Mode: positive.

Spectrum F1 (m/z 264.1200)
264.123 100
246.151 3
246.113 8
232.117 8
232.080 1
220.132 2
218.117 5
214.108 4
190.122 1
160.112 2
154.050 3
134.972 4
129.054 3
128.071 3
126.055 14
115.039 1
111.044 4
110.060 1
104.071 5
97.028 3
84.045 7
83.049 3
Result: Fragments with one fitting formula: 154.050 C7H8NO3+, 128.071 C6H10NO2+, 126.055 C6H8NO2+, 115.039 C5H7O3+, 111.044 C6H7O2+, 110.060 C6H8NO+, 104.071 C4H10NO2+, 97.028 C5H5O2+, 84.045 C4H6NO+, 83.049 C5H7O+. Eluted at 0.7 min.

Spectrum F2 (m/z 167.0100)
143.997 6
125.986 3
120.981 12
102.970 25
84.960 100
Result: Reads as calcium adduct ion (CaC3H8N2O2Na+). Eluted at 0.8 min.

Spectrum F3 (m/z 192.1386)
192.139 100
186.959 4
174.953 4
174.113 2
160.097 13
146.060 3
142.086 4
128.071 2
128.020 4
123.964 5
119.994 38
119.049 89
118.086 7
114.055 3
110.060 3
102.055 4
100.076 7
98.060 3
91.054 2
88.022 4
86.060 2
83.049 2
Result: Ion formula C12H18NO+; adduct and structure open. A better scan would help confirm this. Eluted at 0.8 min.
Annotated peaks: 192.139 precursor; 119.049 C8H7O+ (loss of C4H11N); 100.076 C5H10NO+ (loss of C7H8)

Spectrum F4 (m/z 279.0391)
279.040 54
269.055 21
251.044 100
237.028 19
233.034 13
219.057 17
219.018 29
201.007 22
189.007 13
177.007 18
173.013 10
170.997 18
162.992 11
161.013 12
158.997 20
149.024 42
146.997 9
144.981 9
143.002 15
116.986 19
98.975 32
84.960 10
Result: Reads as calcium adduct ion (CaC8H15O8+). Eluted at 0.8 min.

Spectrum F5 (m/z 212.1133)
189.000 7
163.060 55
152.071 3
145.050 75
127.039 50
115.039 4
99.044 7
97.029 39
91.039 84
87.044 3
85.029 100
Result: [M+NH4]+ of C7H14O6; a weak lead is Methyl beta-galactoside, COC1OC(CO)C(O)C(O)C1O or something close to it. Likely class: Organooxygen compounds. Eluted at 0.8 min.
Annotated peaks: 163.060 C6H11O5+ (loss of CH7NO); 145.050 C6H9O4+ (loss of CH9NO2); 127.039 C6H7O3+ (loss of CH11NO3); 115.039 C5H7O3+ (loss of C2H11NO3); 99.044 C5H7O2+; 97.029 C5H5O2+; 91.039 C3H7O3+; 85.029 C4H5O2+
Structure candidates for C7H14O6 [M+NH4]+, most likely first: Methyl beta-galactoside, COC1OC(CO)C(O)C(O)C1O: 0.51; 1-(5-hydroxy-4-methoxy-1,3-dioxan-2-yl)ethane-1,2-diol, COC1OC(C(O)CO)OCC1O: 0.11; none of these: 0.38

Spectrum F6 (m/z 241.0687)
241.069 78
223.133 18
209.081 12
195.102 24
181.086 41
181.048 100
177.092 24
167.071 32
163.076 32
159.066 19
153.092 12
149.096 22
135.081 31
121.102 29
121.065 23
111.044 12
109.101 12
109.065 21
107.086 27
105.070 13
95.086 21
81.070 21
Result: [M+Na]+ of C9H14O6; a weak lead is triacetin, CC(=O)OCC(COC(C)=O)OC(C)=O or something close to it. Eluted at 0.8 min.
Annotated peaks: 241.069 precursor; 181.048 C7H10NaO4+ (loss of C2H4O2); 167.071 C9H11O3+ (loss of H3NaO3); 159.066 C7H11O4+ (loss of C2H3NaO2); 121.065 C8H9O+; 111.044 C6H7O2+; 109.065 C7H9O+; 105.070 C8H9+; 95.086 C7H11+; 81.070 C6H9+

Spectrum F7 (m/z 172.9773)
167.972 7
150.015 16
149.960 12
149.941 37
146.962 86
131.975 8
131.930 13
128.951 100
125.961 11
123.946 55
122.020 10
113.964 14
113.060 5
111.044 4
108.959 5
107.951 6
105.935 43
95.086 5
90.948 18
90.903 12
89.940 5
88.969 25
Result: Reads as inorganic or metal-containing ion. Eluted at 0.8 min.

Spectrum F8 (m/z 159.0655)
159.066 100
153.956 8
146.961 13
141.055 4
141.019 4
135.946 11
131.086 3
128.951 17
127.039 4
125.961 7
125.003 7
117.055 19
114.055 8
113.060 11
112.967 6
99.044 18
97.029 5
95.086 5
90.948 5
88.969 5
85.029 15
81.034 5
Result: Likely formula C7H10O4 ([M+H]+, ion C7H11O4+). Eluted at 0.8 min.

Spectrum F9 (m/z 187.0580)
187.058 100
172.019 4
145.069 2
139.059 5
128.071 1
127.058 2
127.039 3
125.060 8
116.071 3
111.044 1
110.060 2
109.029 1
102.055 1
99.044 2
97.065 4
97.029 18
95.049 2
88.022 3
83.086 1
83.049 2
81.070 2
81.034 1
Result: Likely formula C6H12O5 ([M+Na]+, ion C6H12NaO5+). Eluted at 0.8 min.
Annotated peaks: 187.058 precursor; 127.039 C6H7O3+ (loss of H5NaO2); 111.044 C6H7O2+ (loss of H5NaO3); 109.029 C6H5O2+ (loss of H7NaO3); 99.044 C5H7O2+ (loss of CH5NaO3); 97.029 C5H5O2+ (loss of CH7NaO3); 95.049 C6H7O+ (loss of H5NaO4); 83.049 C5H7O+; 81.034 C5H5O+

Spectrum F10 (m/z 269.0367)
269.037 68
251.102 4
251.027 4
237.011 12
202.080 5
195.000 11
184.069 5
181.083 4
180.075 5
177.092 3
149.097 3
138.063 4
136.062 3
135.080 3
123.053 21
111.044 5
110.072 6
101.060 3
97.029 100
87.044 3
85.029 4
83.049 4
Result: Precursor loses CH4O to 237.011. Formula candidates: C16H10ClO2+ (50% of fragment height). Eluted at 0.9 min.

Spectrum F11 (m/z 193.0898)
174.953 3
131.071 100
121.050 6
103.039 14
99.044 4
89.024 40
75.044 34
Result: Likely formula C8H17O3S ([M]+, ion C8H17O3S+). Eluted at 0.9 min.
Annotated peaks: 131.071 C6H11O3+ (loss of C2H6S); 103.039 C4H7O3+ (loss of C4H10S); 99.044 C5H7O2+ (loss of C3H10OS); 89.024 C3H5O3+; 75.044 C3H7O2+
Structure candidates for C8H17O3S [M]+, most likely first: COC(=O)C(O)CCC[S+](C)C (in silico): 0.12; COC(=O)C(CC[S+](C)C)OC (in silico): 0.03; none of these: 0.85

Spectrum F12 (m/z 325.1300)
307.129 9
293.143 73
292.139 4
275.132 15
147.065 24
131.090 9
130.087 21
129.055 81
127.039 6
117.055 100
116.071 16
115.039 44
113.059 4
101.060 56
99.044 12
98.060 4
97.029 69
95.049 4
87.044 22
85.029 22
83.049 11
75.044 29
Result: Fragments with one fitting formula: 147.065 C6H11O4+, 130.087 C6H12NO2+, 129.055 C6H9O3+, 127.039 C6H7O3+, 117.055 C5H9O3+, 116.071 C5H10NO2+, 115.039 C5H7O3+, 101.060 C5H9O2+, 99.044 C5H7O2+, 97.029 C5H5O2+, 87.044 C4H7O2+, 85.029 C4H5O2+, 83.049 C5H7O+, 75.044 C3H7O2+. Eluted at 0.9 min.

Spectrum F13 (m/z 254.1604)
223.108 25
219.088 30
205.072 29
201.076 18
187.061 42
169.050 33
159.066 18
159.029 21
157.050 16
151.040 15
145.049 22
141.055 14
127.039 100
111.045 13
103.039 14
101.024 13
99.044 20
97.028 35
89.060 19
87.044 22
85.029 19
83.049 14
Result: Fragments with one fitting formula: 89.060 C4H9O2+. Eluted at 0.9 min.

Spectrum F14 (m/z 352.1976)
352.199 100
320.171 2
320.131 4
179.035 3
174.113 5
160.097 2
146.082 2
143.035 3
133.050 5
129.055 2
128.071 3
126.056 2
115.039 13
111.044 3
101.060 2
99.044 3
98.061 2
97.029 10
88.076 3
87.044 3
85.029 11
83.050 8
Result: Precursor loses CH4O to 320.171. Formula candidates: C15H30NO8+ (95% of fragment height). Under C15H30NO8+: main product ions: 320.171 C14H26NO7+, 179.035 C9H7O4+, 174.113 C8H16NO3+, 160.097 C7H14NO3+, 143.035 C6H7O4+, 133.050 C5H9O4+, 129.055 C6H9O3+, 115.039 C5H7O3+, 111.044 C6H7O2+, 101.060 C5H9O2+, 99.044 C5H7O2+, 97.029 C5H5O2+, 87.044 C4H7O2+, 85.029 C4H5O2+, 83.050 C5H7O+. Eluted at 0.9 min.

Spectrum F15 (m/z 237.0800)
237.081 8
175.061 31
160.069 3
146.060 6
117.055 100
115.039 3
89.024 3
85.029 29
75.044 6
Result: Fragments with one fitting formula: 117.055 C5H9O3+, 85.029 C4H5O2+, 75.044 C3H7O2+. Formula candidates: C9H17O5S+ (84% of fragment height). Eluted at 0.9 min.

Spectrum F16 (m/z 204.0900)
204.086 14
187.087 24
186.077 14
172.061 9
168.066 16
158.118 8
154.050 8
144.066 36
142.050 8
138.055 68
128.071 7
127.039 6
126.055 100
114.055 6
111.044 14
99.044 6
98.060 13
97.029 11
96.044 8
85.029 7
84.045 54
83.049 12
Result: Fragments with one fitting formula: 138.055 C7H8NO2+, 98.060 C5H8NO+, 96.044 C5H6NO+, 84.045 C4H6NO+, 83.049 C5H7O+. Eluted at 0.9 min.

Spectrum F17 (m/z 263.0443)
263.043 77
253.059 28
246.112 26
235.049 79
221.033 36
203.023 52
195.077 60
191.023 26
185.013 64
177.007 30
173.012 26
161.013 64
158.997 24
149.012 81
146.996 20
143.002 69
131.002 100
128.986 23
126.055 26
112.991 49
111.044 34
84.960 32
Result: Reads as metal adduct ion. Eluted at 1.0 min.

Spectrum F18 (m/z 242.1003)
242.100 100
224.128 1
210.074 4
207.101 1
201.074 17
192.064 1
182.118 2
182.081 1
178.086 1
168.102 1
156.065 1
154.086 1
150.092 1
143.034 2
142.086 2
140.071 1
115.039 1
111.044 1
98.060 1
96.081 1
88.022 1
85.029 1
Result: Tentative composition C9H17NNaO5+. Eluted at 1.0 min.
Annotated peaks: 242.100 precursor; 210.074 C8H13NNaO4+ (loss of CH4O); 201.074 C7H14NaO5+ (loss of C2H3N); 182.081 C9H12NO3+ (loss of H5NaO2); 168.102 C9H14NO2+ (loss of H3NaO3); 156.065 C7H10NO3+ (loss of C2H7NaO2); 154.086 C8H12NO2+ (loss of CH5NaO3); 143.034 C6H7O4+ (loss of C3H10NNaO); 142.086 C7H12NO2+; 140.071 C7H10NO2+; 115.039 C5H7O3+; 111.044 C6H7O2+; 98.060 C5H8NO+; 96.081 C6H10N+; 85.029 C4H5O2+

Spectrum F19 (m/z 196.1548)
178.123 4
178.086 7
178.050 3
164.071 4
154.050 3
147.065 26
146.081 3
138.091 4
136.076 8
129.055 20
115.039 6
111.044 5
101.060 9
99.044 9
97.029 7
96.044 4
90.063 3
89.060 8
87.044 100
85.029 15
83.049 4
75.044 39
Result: Likely formula C8H18O4 ([M+NH4]+, ion C8H22NO4+). Eluted at 1.0 min.
Annotated peaks: 101.060 C5H9O2+ (loss of C3H13NO2); 99.044 C5H7O2+ (loss of C3H15NO2); 89.060 C4H9O2+; 87.044 C4H7O2+; 85.029 C4H5O2+; 83.049 C5H7O+; 75.044 C3H7O2+

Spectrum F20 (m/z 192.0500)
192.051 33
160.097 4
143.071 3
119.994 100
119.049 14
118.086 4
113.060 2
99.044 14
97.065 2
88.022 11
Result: Tentative composition C6H10NO6+. May be an in-source fragment. Eluted at 1.0 min.
Annotated peaks: 192.051 precursor; 119.994 C2H2NO5+ (loss of C4H8O); 99.044 C5H7O2+ (loss of CH3NO4)

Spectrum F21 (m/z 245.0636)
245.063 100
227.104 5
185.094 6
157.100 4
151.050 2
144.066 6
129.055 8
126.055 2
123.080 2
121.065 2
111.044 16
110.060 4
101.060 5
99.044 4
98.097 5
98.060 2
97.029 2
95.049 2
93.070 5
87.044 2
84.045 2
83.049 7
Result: Tentative composition C8H14NaO7+. This ion alone may not settle the call. Eluted at 1.0 min.
Annotated peaks: 245.063 precursor; 129.055 C6H9O3+; 111.044 C6H7O2+; 101.060 C5H9O2+; 99.044 C5H7O2+; 97.029 C5H5O2+; 95.049 C6H7O+; 93.070 C7H9+; 87.044 C4H7O2+; 83.049 C5H7O+

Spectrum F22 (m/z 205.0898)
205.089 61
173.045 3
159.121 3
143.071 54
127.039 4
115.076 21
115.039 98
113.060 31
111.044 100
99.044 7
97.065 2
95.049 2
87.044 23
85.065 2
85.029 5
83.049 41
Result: Tentative composition C9H17O3S+. Eluted at 1.0 min.
Annotated peaks: 205.089 precursor; 143.071 C7H11O3+ (loss of C2H6S); 127.039 C6H7O3+ (loss of C3H10S); 115.076 C6H11O2+ (loss of C3H6OS); 115.039 C5H7O3+ (loss of C4H10S); 113.060 C6H9O2+ (loss of C3H8OS); 111.044 C6H7O2+ (loss of C3H10OS); 99.044 C5H7O2+; 87.044 C4H7O2+; 85.029 C4H5O2+; 83.049 C5H7O+
Structure candidates for C9H17O3S [M]+, most likely first: COC(=O)CCC(=O)CC[S+](C)C (in silico): 0.14; none of these: 0.86

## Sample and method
Source given for the study: environmental samples
Acquired on: Q Exactive
Extract: solid-phase extraction (PPL)
Setting: coral reef, Moorea
Material: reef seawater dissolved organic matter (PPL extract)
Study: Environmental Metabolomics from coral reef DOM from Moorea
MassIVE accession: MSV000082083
